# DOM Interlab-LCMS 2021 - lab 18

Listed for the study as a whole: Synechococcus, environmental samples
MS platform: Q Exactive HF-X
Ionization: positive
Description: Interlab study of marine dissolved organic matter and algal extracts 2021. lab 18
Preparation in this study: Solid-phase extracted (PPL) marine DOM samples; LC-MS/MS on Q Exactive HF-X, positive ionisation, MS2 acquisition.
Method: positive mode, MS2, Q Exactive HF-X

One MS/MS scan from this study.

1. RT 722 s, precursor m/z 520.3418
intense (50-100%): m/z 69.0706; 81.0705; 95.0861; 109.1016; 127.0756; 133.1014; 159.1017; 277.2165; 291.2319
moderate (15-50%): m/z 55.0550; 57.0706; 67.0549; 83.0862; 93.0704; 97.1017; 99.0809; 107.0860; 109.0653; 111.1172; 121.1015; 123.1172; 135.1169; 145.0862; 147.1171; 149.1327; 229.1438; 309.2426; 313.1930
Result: Best ion formula, uncertain: C26H51NO7P+.
Peak assignments: 313.1930 = C17H30O3P+; 309.2426 = C19H33O3+; 291.2319 = C19H31O2+; 277.2165 = C18H29O2+; 229.1438 = C12H21O4+; 159.1017 = C8H15O3+; 149.1327 = C11H17+; 147.1171 = C11H15+; 145.0862 = C7H13O3+; 135.1169 = C10H15+; 133.1014 = C10H13+; 127.0756 = C7H11O2+; 123.1172 = C9H15+; 121.1015 = C9H13+; 111.1172 = C8H15+; 109.1016 = C8H13+; 109.0653 = C7H9O+; 107.0860 = C8H11+; 99.0809 = C6H11O+; 97.1017 = C7H13+; 95.0861 = C7H11+; 93.0704 = C7H9+; 83.0862 = C6H11+; 81.0705 = C6H9+; 69.0706 = C5H9+; 67.0549 = C5H7+; 57.0706 = C4H9+; 55.0550 = C4H7+
